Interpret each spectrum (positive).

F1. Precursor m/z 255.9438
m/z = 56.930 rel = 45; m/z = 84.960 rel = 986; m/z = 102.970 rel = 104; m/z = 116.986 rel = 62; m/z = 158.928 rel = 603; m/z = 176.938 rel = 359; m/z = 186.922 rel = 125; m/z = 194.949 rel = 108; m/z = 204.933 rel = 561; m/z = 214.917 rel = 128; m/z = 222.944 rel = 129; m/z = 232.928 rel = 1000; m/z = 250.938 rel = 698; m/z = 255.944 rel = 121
Reads as inorganic or metal-containing ion. Retention 394 s.

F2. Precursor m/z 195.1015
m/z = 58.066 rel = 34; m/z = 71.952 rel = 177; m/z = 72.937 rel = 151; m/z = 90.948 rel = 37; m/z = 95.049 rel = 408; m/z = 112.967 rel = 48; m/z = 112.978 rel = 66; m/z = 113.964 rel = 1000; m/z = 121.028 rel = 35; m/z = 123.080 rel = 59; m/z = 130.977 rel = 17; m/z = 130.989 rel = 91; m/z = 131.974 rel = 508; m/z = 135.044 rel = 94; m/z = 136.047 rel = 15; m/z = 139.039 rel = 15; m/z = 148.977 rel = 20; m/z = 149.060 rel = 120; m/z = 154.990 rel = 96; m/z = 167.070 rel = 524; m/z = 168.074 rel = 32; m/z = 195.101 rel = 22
Neutral losses: C2H4 to 167.070, C2H6O to 149.060. Likely formula C11H14O3 ([M+H]+, ion C11H15O3+). Some main peaks are unassigned, so the spectrum may be mixed. Retention 394 s.

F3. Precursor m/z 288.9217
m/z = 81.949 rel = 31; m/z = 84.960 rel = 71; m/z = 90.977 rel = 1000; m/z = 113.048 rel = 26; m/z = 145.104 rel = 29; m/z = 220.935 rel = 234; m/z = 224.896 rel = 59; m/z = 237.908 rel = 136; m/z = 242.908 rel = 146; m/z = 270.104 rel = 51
Reads as inorganic or metal-containing ion. Retention 395 s.

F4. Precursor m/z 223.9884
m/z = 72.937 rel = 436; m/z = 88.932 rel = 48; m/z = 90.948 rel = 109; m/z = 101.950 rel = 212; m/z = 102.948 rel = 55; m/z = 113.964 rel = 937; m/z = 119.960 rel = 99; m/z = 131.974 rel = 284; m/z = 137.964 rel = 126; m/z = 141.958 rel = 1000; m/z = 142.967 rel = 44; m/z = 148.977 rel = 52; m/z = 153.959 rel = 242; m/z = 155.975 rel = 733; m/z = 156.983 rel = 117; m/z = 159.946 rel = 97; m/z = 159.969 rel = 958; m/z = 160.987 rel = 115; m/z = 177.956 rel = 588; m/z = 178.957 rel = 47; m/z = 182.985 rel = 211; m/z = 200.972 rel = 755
Reads as inorganic or metal-containing ion. Retention 396 s.

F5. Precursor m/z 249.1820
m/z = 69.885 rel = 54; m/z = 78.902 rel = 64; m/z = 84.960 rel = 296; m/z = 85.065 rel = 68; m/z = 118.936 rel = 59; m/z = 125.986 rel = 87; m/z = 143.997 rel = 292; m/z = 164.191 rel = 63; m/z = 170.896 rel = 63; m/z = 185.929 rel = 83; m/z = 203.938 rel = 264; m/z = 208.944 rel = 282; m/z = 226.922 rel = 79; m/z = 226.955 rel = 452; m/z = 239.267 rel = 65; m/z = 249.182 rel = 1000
Reads as inorganic or metal-containing ion. Retention 398 s.

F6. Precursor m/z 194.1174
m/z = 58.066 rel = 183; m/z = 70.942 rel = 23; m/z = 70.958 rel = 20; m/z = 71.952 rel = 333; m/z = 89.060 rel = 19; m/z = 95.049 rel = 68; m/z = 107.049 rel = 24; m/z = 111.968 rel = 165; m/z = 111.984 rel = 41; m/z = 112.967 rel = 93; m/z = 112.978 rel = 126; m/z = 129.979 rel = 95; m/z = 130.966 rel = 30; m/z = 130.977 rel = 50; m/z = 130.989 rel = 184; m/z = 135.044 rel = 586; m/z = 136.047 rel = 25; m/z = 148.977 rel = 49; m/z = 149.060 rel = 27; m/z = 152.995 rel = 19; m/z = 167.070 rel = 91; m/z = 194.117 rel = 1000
Neutral losses: C3H9N to 135.044. Likely formula C11H16NO2 ([M]+, ion C11H16NO2+). Retention 398 s.

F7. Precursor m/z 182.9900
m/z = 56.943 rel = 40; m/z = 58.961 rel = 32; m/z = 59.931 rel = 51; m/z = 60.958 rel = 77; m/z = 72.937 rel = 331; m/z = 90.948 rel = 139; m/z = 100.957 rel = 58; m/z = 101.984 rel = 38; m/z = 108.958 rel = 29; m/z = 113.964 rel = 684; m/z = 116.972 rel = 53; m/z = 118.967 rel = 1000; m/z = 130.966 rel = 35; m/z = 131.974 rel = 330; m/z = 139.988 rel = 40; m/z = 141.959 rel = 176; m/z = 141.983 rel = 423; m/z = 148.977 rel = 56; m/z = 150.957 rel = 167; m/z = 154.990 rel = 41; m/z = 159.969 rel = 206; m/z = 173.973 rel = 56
Reads as inorganic or metal-containing ion. Retention 399 s.

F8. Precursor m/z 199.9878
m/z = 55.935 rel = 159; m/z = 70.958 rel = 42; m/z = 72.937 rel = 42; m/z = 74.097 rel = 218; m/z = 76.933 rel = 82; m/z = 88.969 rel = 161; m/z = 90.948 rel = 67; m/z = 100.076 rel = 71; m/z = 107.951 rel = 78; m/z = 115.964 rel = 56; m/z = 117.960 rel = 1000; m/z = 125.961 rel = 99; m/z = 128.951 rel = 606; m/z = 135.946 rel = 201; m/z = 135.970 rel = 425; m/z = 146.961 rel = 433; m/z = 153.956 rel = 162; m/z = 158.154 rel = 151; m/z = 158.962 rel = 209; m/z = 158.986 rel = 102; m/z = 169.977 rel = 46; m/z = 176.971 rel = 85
Reads as inorganic or metal-containing ion. Retention 400 s.

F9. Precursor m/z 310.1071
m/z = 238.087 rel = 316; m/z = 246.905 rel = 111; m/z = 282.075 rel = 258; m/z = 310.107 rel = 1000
Neutral losses: C2H4 to 282.075. Likely formula C18H15NO4 ([M+H]+, ion C18H16NO4+). Retention 400 s.
Chance of each structure for C18H15NO4 [M+H]+: ethyl 4-(1,3-dioxo-4H-isoquinolin-2-yl)benzoate, CCOC(=O)c1ccc(N2C(=O)Cc3ccccc3C2=O)cc1: 18% | ethyl 2-(4-hydroxyphenyl)-4-oxoquinoline-1-carboxylate, CCOC(=O)n1c(-c2ccc(O)cc2)cc(=O)c2ccccc21: 7% | none of these: 75%

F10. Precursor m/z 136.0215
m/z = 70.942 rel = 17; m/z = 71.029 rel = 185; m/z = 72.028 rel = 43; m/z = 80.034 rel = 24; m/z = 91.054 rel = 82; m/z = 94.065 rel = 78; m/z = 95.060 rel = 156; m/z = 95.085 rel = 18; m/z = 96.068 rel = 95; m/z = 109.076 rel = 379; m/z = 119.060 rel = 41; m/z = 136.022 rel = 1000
No confident match or formula. Retention 402 s.

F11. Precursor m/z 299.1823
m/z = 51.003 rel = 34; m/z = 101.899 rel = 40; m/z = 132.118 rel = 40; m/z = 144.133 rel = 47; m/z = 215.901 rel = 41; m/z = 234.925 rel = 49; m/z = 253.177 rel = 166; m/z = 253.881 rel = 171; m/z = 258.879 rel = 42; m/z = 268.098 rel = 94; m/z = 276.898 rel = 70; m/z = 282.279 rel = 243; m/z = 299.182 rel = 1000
Neutral losses: CH2O2 to 253.177. Ion formula C14H28NaO5+; adduct and structure open. Another ion of the same compound would help confirm this. Retention 403 s.

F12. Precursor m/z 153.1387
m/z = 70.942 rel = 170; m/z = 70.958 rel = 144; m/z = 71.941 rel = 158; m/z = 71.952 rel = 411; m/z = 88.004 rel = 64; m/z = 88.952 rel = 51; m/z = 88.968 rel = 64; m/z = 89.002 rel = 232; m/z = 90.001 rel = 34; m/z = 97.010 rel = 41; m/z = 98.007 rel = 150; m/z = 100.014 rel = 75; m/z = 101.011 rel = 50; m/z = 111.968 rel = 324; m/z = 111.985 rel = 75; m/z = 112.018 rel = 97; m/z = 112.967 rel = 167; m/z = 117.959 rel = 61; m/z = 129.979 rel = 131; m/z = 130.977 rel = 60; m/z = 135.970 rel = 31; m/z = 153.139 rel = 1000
Best ion formula, uncertain: C9H17N2+. Another ion of the same compound would help confirm this. Some main peaks are unassigned, so the spectrum may be mixed. Retention 404 s.

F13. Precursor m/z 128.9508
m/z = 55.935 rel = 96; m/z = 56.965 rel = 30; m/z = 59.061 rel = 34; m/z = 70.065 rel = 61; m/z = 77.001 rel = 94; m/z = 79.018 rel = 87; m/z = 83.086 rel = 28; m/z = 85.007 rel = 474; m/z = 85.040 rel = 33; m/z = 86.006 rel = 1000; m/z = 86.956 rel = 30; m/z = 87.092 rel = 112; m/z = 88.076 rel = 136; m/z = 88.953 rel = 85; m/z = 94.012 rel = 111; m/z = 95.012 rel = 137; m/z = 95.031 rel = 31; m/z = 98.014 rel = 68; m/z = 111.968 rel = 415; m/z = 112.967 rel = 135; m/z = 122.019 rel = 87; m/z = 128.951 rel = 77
Best ion formula, uncertain: C2H3Cl2O2+. The call may need more than this one scan. Some main peaks are unassigned, so the spectrum may be mixed. Retention 405 s.

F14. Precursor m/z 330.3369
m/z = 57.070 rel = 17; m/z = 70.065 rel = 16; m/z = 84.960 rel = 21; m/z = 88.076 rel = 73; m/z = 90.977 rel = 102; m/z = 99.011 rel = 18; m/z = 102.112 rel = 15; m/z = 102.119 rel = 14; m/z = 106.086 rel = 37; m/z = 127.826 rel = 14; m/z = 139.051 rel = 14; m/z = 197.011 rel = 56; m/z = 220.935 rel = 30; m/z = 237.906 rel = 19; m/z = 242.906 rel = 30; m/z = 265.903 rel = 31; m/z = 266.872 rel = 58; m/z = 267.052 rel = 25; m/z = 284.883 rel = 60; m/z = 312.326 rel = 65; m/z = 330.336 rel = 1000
Neutral losses: H2O to 312.326. Ion formula C20H44NO2+; adduct and structure open. Retention 407 s.

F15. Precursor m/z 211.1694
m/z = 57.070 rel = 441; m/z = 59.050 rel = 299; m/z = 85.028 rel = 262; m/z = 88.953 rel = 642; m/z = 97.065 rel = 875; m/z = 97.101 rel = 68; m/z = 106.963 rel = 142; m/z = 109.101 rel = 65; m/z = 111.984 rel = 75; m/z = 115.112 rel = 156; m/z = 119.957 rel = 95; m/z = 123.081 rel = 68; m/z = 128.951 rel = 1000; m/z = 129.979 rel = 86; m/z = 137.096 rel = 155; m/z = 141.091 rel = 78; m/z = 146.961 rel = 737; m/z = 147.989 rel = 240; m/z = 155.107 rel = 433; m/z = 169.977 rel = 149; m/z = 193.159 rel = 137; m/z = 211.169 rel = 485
Neutral losses: H2O to 193.159, C4H8 to 155.107. Fragment formulas: 155.107 C9H15O2+, 115.112 C7H15O+, 97.065 C6H9O+, 85.028 C4H5O2+, 59.050 C3H7O+, 57.070 C4H9+. Likely formula C13H22O2 ([M+H]+, ion C13H23O2+). Retention 407 s.

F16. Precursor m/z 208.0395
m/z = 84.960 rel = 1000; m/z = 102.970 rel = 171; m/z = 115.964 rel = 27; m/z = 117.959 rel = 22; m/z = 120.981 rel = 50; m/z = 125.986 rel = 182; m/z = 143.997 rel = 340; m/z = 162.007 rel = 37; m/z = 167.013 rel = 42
Reads as calcium adduct ion (CaC7H10N3O2+). Retention 408 s.

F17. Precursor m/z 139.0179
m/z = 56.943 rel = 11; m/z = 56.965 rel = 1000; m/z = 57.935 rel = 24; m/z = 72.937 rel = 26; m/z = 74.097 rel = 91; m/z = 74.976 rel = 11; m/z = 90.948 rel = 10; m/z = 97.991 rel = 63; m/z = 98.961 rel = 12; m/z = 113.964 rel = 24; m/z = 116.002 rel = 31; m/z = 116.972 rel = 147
Reads as inorganic or metal-containing ion. Retention 409 s.

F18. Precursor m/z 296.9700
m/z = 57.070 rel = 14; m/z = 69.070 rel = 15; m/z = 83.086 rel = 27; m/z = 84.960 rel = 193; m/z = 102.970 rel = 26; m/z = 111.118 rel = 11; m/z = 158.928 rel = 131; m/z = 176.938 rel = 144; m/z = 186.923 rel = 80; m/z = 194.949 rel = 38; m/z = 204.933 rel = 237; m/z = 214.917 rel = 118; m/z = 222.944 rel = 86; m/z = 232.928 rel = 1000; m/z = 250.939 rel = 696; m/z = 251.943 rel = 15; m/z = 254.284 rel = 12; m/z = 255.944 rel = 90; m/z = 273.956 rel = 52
Reads as inorganic or metal-containing ion. Retention 410 s.

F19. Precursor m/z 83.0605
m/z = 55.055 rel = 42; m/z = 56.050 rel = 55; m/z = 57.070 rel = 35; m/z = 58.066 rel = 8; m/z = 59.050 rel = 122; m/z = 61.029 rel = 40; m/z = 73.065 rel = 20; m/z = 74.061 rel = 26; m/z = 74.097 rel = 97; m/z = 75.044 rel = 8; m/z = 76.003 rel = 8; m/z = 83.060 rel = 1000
Neutral losses: HCN to 56.050. Best ion formula, uncertain: C4H7N2+. Retention 412 s.

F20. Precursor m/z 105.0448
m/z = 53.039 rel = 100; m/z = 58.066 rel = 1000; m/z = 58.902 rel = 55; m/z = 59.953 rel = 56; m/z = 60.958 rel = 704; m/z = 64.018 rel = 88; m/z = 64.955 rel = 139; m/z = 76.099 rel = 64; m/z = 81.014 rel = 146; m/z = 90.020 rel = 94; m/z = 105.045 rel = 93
No confident match or formula. Retention 412 s.

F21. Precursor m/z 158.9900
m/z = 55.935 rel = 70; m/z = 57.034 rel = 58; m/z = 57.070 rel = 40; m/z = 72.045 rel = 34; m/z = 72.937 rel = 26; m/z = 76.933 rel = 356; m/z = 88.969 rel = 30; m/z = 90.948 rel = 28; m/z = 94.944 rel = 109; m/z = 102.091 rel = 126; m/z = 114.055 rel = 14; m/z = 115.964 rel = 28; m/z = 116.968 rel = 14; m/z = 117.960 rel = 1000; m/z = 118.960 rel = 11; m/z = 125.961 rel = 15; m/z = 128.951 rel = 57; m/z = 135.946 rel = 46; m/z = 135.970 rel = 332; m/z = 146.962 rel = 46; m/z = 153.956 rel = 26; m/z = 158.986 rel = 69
Reads as inorganic or metal-containing ion. Retention 413 s.

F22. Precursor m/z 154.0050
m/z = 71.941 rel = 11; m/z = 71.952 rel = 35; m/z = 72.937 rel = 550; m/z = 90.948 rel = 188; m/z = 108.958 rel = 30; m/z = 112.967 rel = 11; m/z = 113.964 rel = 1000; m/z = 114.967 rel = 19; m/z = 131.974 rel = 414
Reads as inorganic or metal-containing ion. Retention 414 s.

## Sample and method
Instrument: Q Exactive
Preparation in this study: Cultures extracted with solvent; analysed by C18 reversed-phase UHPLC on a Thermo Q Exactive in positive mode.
This injection: method: C18 RP-UHPLC positive, Q Exactive; run type: standard
Project: cheese cultures - Jan 2018
